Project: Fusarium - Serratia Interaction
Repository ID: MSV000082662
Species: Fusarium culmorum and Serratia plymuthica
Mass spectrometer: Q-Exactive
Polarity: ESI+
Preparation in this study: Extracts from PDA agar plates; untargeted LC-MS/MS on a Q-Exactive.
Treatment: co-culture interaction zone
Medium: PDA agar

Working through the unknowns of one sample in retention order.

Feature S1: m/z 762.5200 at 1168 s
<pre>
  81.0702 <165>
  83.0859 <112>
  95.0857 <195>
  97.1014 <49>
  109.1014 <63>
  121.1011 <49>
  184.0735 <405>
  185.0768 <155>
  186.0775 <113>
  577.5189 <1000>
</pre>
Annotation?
Probably PS 34:2, C40H74NO10P, as [M+H]+. The selected precursor is its M+2 isotope peak.

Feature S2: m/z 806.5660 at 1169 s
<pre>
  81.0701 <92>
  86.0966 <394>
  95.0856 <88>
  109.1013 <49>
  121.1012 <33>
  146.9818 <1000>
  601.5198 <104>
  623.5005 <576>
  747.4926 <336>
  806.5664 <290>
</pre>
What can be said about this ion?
Ion C44H82NNaO8P+, likely [M+Na]+ of C44H82NO8P; structure open. Likely class: Glycerophospholipids.
Fragment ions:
  806.5664 = precursor
  747.4926 = C41H73NaO8P+ loss of C3H9N
  146.9818 = C2H5NaO4P+
  109.1013 = C8H13+
  95.0856 = C7H11+
  86.0966 = C5H12N+
  81.0701 = C6H9+

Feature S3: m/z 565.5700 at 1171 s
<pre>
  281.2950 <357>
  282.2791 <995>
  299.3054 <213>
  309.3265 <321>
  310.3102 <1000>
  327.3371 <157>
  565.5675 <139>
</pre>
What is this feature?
[M+H]+ of C36H72N2O2; a weak lead is N-[2-(hexadecanoylamino)ethyl]octadecanamide, CCCCCCCCCCCCCCCCCC(=O)NCCNC(=O)CCCCCCCCCCCCCCC or something close to it. Likely class: Fatty Acyls.
Fragment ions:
  565.5675 = precursor
  327.3371 = C20H43N2O+
  310.3102 = C20H40NO+
  309.3265 = C20H41N2+
  299.3054 = C18H39N2O+
  282.2791 = C18H36NO+
  281.2950 = C18H37N2+
Possible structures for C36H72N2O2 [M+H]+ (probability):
  N-[2-(hexadecanoylamino)ethyl]octadecanamide, CCCCCCCCCCCCCCCCCC(=O)NCCNC(=O)CCCCCCCCCCCCCCC: 51%
  something else: 49%

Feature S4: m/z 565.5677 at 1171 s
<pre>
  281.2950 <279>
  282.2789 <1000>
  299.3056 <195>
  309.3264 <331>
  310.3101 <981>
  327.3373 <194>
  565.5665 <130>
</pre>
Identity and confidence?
[M+H]+ of C36H72N2O2; a weak lead is N-[2-(hexadecanoylamino)ethyl]octadecanamide, CCCCCCCCCCCCCCCCCC(=O)NCCNC(=O)CCCCCCCCCCCCCCC or something close to it.
Fragment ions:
  565.5665 = precursor
  327.3373 = C20H43N2O+
  310.3101 = C20H40NO+
  309.3264 = C20H41N2+
  299.3056 = C18H39N2O+
  282.2789 = C18H36NO+
  281.2950 = C18H37N2+
Possible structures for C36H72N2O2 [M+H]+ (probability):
  N-[2-(hexadecanoylamino)ethyl]octadecanamide, CCCCCCCCCCCCCCCCCC(=O)NCCNC(=O)CCCCCCCCCCCCCCC: 51%
  something else: 49%

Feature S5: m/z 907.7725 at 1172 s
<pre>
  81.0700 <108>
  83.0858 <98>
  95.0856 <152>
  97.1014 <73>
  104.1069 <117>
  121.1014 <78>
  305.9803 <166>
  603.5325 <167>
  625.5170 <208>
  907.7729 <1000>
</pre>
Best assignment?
Best ion formula, uncertain: C57H104NaO6+. Likely class: Glycerolipids.
Fragment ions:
  907.7729 = precursor
  121.1014 = C9H13+
  97.1014 = C7H13+
  95.0856 = C7H11+
  83.0858 = C6H11+
  81.0700 = C6H9+

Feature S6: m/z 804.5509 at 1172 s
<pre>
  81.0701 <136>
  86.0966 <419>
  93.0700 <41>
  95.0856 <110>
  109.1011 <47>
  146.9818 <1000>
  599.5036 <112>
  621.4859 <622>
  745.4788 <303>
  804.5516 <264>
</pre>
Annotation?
Tentatively the lipid PC 36:4 (C44H80NO8P, [M+Na]+).
Fragment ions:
  804.5516 = precursor
  745.4788 = C41H71NaO8P+ loss of C3H9N
  146.9818 = C2H5NaO4P+
  109.1011 = C8H13+
  95.0856 = C7H11+
  93.0700 = C7H9+
  86.0966 = C5H12N+
  81.0701 = C6H9+

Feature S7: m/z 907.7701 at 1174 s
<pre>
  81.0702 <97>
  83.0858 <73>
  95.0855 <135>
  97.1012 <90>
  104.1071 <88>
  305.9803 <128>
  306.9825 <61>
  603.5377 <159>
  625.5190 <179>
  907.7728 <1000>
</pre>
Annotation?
Best ion formula, uncertain: C57H104NaO6+. Likely class: Glycerolipids.
Fragment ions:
  907.7728 = precursor
  603.5377 = C39H71O4+
  97.1012 = C7H13+
  95.0855 = C7H11+
  83.0858 = C6H11+
  81.0702 = C6H9+

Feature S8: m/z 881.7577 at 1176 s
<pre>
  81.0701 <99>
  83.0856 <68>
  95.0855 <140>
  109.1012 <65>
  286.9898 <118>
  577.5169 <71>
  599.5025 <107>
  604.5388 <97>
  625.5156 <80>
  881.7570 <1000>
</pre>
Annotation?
Ion C55H102NaO6+, likely [M+Na]+ of C55H102O6; structure open. Likely class: Glycerolipids. A better scan would help confirm this.
Fragment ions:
  881.7570 = precursor
  625.5156 = C39H70NaO4+
  109.1012 = C8H13+
  95.0855 = C7H11+
  83.0856 = C6H11+
  81.0701 = C6H9+

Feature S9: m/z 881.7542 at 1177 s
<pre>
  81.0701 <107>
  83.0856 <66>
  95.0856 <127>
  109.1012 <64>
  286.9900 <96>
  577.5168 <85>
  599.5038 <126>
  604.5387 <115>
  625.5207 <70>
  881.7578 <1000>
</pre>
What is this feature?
Ion C55H102NaO6+, likely [M+Na]+ of C55H102O6; structure open. A better scan would help confirm this.
Fragment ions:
  881.7578 = precursor
  625.5207 = C39H70NaO4+
  109.1012 = C8H13+
  95.0856 = C7H11+
  83.0856 = C6H11+
  81.0701 = C6H9+

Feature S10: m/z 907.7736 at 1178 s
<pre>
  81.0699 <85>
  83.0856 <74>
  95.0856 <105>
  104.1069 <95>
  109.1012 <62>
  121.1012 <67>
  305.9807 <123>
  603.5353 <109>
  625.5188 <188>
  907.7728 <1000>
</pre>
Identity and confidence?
Best ion formula, uncertain: C57H104NaO6+. Likely class: Glycerolipids.
Fragment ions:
  907.7728 = precursor
  121.1012 = C9H13+
  109.1012 = C8H13+
  95.0856 = C7H11+
  83.0856 = C6H11+
  81.0699 = C6H9+

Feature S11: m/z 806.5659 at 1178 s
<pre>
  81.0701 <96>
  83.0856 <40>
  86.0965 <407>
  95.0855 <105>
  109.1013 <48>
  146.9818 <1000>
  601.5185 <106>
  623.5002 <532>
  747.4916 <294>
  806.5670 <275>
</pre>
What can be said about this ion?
Ion C44H82NNaO8P+, likely [M+Na]+ of C44H82NO8P; structure open. Likely class: Glycerophospholipids.
Fragment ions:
  806.5670 = precursor
  747.4916 = C41H73NaO8P+ loss of C3H9N
  146.9818 = C2H5NaO4P+
  109.1013 = C8H13+
  95.0855 = C7H11+
  86.0965 = C5H12N+
  81.0701 = C6H9+

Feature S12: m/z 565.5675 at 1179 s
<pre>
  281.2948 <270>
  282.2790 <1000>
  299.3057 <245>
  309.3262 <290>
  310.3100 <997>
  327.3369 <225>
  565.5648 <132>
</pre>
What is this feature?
[M+H]+ of C36H72N2O2; a weak lead is N-[2-(hexadecanoylamino)ethyl]octadecanamide, CCCCCCCCCCCCCCCCCC(=O)NCCNC(=O)CCCCCCCCCCCCCCC or something close to it. Likely class: Fatty Acyls.
Fragment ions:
  565.5648 = precursor
  327.3369 = C20H43N2O+
  310.3100 = C20H40NO+
  309.3262 = C20H41N2+
  299.3057 = C18H39N2O+
  282.2790 = C18H36NO+
  281.2948 = C18H37N2+
Possible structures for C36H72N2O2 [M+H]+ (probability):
  N-[2-(hexadecanoylamino)ethyl]octadecanamide, CCCCCCCCCCCCCCCCCC(=O)NCCNC(=O)CCCCCCCCCCCCCCC: 51%
  something else: 49%

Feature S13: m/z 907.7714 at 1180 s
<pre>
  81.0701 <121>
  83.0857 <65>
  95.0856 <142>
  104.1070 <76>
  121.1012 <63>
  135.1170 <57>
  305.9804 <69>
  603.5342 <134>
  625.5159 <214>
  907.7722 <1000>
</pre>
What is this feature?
Best ion formula, uncertain: C57H104NaO6+. Likely class: Glycerolipids.
Fragment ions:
  907.7722 = precursor
  625.5159 = C39H70NaO4+
  135.1170 = C10H15+
  121.1012 = C9H13+
  95.0856 = C7H11+
  83.0857 = C6H11+
  81.0701 = C6H9+

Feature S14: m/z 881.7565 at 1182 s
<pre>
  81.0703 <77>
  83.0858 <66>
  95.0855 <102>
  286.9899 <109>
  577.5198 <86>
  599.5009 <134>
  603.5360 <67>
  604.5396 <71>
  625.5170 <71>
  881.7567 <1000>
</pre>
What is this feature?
Ion C55H102NaO6+, likely [M+Na]+ of C55H102O6; structure open. Likely class: Glycerolipids. A better scan would help confirm this.
Fragment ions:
  881.7567 = precursor
  625.5170 = C39H70NaO4+
  95.0855 = C7H11+
  83.0858 = C6H11+
  81.0703 = C6H9+

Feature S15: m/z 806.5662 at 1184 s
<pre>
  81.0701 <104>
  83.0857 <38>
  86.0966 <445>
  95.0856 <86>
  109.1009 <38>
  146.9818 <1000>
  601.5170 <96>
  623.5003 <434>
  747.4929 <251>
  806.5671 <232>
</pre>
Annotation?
Ion C44H82NNaO8P+, likely [M+Na]+ of C44H82NO8P; structure open. Likely class: Glycerophospholipids.
Fragment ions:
  806.5671 = precursor
  747.4929 = C41H73NaO8P+ loss of C3H9N
  146.9818 = C2H5NaO4P+
  95.0856 = C7H11+
  86.0966 = C5H12N+
  81.0701 = C6H9+
